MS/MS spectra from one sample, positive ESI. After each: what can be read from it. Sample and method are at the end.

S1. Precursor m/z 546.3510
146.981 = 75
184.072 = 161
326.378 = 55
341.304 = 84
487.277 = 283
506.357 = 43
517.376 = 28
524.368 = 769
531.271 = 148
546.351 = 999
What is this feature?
The ion is C26H54NNaO7P+. Eluted at 2.4 min.

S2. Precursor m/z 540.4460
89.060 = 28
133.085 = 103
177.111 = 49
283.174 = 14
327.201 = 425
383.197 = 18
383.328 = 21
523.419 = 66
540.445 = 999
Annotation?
Ion C28H62NO8+, likely [M+NH4]+ of C28H58O8; structure open. Eluted at 2.4 min.
Candidates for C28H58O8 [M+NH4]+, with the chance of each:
- CCCCCCCCCCCCCCOCCOCCOCCOCCOCCOCCOCCO: 26%
- CCCCCCCCCCCCC(C)OCCOCCOCCOCCOCCOCCOCCO (in silico): 6%
- other: 68%
Peak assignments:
- 327.201 C14H31O8+
- 523.419 C28H59O8+ loss of NH3
- 540.445 precursor

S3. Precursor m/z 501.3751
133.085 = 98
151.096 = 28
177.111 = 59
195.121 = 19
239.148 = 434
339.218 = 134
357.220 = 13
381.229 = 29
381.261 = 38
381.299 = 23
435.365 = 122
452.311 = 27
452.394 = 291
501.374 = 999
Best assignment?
Tentatively 3,6,9,12,15,18-Hexaoxadotriacontan-1-ol, CCCCCCCCCCCCCCOCCOCCOCCOCCOCCOCCO or a related isomer (C26H54O7, [M+Na]+). A better scan would help confirm this. Eluted at 2.5 min.
Candidates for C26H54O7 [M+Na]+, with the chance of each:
- 3,6,9,12,15,18-Hexaoxadotriacontan-1-ol, CCCCCCCCCCCCCCOCCOCCOCCOCCOCCOCCO: 53%
- other: 47%
Peak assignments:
- 151.096 C6H15O4+
- 195.121 C8H19O5+
- 239.148 C10H23O6+
- 435.365 C24H51O6+ loss of C2H3NaO
- 501.374 precursor

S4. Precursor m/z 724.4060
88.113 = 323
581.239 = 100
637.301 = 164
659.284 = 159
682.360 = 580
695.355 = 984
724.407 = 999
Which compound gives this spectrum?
Neutral losses: C3H6 to 682.360. By mass alone: 88.113 C5H14N+. Eluted at 2.6 min.

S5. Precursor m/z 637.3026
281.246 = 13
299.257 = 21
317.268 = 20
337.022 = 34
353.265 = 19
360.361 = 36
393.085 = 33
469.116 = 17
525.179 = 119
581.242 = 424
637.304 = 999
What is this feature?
Ion formula probably C33H51O8P2+. This ion alone may not settle the call. Eluted at 2.8 min.
Peak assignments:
- 299.257 C18H35O3+
- 317.268 C18H37O4+
- 337.022 C11H15O8P2+
- 393.085 C15H23O8P2+
- 469.116 C21H27O8P2+ loss of C12H24
- 525.179 C25H35O8P2+ loss of C8H16
- 581.242 C29H43O8P2+ loss of C4H8
- 637.304 precursor

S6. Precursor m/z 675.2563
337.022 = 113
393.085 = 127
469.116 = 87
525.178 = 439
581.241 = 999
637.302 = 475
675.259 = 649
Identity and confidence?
Ion formula probably C33H50KO8P2+. Eluted at 2.7 min.
Candidates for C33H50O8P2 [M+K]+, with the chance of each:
- CC(C)(C)c1ccc(OP2(=O)OCC3(CO2)COP(=O)(Oc2ccc(C(C)(C)C)cc2C(C)(C)C)OC3)c(C(C)(C)C)c1: 35%
- other: 65%

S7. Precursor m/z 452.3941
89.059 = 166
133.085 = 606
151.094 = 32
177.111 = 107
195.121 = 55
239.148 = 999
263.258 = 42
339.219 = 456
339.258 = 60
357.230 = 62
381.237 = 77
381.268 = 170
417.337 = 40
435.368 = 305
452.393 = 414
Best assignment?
Tentatively CCCCCCCCCCCCCCOCCOCCOCCOCCOCCO or a related isomer (C24H50O6, [M+NH4]+). Eluted at 2.5 min.
Candidates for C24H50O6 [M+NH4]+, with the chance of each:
- CCCCCCCCCCCCCCOCCOCCOCCOCCOCCO: 43%
- CCCCCCCCCCCCC(C)OCCOCCOCCOCCOCCO (in silico): 5%
- other: 52%
Peak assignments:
- 195.121 C8H19O5+
- 239.148 C10H23O6+
- 435.368 C24H51O6+ loss of NH3
- 452.393 precursor

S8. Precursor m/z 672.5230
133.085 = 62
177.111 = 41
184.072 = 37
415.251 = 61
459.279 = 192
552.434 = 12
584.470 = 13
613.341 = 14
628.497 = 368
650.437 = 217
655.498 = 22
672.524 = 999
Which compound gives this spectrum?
Ion formula probably C34H74NO11+. Eluted at 2.3 min.

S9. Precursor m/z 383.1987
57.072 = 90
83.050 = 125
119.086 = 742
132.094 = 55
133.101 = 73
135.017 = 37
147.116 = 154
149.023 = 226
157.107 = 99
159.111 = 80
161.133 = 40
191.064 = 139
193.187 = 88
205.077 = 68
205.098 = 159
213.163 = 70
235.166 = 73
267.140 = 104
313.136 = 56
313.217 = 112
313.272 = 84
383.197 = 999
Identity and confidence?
By mass alone: 161.133 C12H17+, 147.116 C11H15+, 133.101 C10H13+, 119.086 C9H11+. Candidate ion formulas, none certain: C19H31N2O4S+, score 0.14. Eluted at 2.4 min.

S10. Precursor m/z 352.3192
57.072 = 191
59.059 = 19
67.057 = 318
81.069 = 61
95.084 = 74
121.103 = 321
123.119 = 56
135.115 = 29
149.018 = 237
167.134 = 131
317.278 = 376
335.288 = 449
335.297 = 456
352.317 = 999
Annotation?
The ion is C22H42NO2+. Eluted at 2.4 min.

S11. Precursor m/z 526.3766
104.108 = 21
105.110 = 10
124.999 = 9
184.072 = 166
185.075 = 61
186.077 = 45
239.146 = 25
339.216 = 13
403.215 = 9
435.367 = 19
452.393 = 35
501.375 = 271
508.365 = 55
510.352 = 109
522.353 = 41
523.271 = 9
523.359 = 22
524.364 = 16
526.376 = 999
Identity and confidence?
Neutral losses: H2O to 508.365. By mass alone: 104.108 C5H14NO+. Eluted at 2.5 min.

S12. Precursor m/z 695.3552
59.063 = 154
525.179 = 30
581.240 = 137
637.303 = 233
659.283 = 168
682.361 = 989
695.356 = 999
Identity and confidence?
Ion formula probably C35H57N2O8P2+. This ion alone may not settle the call. Eluted at 2.8 min.

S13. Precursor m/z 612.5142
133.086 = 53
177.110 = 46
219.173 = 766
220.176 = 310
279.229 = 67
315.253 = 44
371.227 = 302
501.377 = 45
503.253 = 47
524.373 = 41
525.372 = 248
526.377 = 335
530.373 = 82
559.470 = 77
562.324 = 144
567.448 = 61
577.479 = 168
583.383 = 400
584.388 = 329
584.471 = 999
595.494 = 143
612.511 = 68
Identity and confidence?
Ion formula probably C36H70NO6+. A better scan would help confirm this. Some main peaks are unassigned, so the spectrum may be mixed. Eluted at 2.5 min.

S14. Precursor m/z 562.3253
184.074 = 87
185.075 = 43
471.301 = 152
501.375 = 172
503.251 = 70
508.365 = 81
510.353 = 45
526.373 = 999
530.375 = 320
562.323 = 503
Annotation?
Ion formula probably C26H54KNO7P+. This ion alone may not settle the call. Some main peaks are unassigned, so the spectrum may be mixed. Eluted at 2.5 min.

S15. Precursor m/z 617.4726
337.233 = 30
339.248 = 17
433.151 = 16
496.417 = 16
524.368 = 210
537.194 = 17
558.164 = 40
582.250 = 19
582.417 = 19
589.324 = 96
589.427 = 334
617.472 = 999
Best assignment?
Ion formula probably C36H66NaO6+. A better scan would help confirm this. Eluted at 2.5 min.

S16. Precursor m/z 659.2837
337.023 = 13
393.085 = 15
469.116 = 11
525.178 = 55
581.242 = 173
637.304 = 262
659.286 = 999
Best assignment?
Ion formula probably C33H50NaO8P2+. Eluted at 2.8 min.

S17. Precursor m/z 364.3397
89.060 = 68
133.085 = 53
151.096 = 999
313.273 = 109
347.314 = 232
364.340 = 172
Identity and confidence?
Likely 2-[2-(2-tetradecoxyethoxy)ethoxy]ethanol, CCCCCCCCCCCCCCOCCOCCOCCO or a close isomer (C20H42O4, [M+NH4]+). Likely class: Organooxygen compounds. Eluted at 2.8 min.
Candidates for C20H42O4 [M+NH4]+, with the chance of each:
- 2-[2-(2-tetradecoxyethoxy)ethoxy]ethanol, CCCCCCCCCCCCCCOCCOCCOCCO: 71%
- other: 29%
Peak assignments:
- 151.096 C6H15O4+
- 347.314 C20H43O4+ loss of NH3
- 364.340 precursor

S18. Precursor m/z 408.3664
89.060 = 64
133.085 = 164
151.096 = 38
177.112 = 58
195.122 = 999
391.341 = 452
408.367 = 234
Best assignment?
Tentatively 2-[2-[2-(2-tetradecoxyethoxy)ethoxy]ethoxy]ethanol, CCCCCCCCCCCCCCOCCOCCOCCOCCO or a related isomer (C22H46O5, [M+NH4]+). Eluted at 2.6 min.
Candidates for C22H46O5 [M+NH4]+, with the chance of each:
- 2-[2-[2-(2-tetradecoxyethoxy)ethoxy]ethoxy]ethanol, CCCCCCCCCCCCCCOCCOCCOCCOCCO: 51%
- other: 49%
Peak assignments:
- 195.122 C8H19O5+
- 391.341 C22H47O5+ loss of NH3
- 408.367 precursor

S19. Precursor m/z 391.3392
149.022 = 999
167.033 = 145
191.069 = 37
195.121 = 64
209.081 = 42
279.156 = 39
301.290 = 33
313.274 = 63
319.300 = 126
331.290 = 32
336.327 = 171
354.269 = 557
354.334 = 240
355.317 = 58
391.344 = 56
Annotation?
Ion formula probably C22H47O5+. A better scan would help confirm this. Eluted at 2.7 min.

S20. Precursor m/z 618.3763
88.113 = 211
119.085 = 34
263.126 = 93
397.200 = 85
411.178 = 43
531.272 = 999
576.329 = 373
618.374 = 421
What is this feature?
Neutral losses: C3H6 to 576.329. By mass alone: 88.113 C5H14N+. Candidate ion formulas, none certain: C38H52NO6+, score 0.24. Eluted at 2.9 min.

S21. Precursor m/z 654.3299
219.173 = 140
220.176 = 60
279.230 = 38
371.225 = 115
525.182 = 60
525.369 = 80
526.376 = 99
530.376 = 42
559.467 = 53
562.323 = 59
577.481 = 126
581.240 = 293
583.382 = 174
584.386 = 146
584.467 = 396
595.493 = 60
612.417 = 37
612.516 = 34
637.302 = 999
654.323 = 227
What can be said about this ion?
Tentatively CC(C)(C)c1ccc(OP2(=O)OCC3(CO2)COP(=O)(Oc2ccc(C(C)(C)C)cc2C(C)(C)C)OC3)c(C(C)(C)C)c1 (C33H50O8P2, [M+NH4]+). A better scan would help confirm this. Eluted at 2.5 min.
Candidates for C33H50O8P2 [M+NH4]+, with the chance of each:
- CC(C)(C)c1ccc(OP2(=O)OCC3(CO2)COP(=O)(Oc2ccc(C(C)(C)C)cc2C(C)(C)C)OC3)c(C(C)(C)C)c1: 57%
- other: 43%
Peak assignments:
- 219.173 C15H23O+
- 525.182 C25H35O8P2+ loss of C8H19N
- 525.369 C30H54O5P+ loss of C3NO3P
- 530.376 C32H53NO3P+ loss of CHO5P
- 562.323 C31H50NO4P2+ loss of C2H4O4
- 581.240 C29H43O8P2+ loss of C4H11N
- 637.302 C33H51O8P2+ loss of NH3
- 654.323 precursor

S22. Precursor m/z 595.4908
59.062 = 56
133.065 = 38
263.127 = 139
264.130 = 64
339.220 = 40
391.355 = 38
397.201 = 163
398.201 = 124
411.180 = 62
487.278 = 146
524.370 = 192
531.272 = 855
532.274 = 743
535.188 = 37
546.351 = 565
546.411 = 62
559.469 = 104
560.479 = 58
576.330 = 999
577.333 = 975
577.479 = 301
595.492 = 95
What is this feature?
Neutral losses: H2O to 577.479, 2 H2O to 559.469. Eluted at 2.4 min.

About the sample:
Organism or sample type: Homo sapiens
Study design: Human plasma lipidomics after dietary interventions: a saturated versus monounsaturated fat diet for 4 weeks, or overfeeding for 2 weeks. Runs are mostly individual plasma samples plus reference pooled samples.
Material: plasma
Data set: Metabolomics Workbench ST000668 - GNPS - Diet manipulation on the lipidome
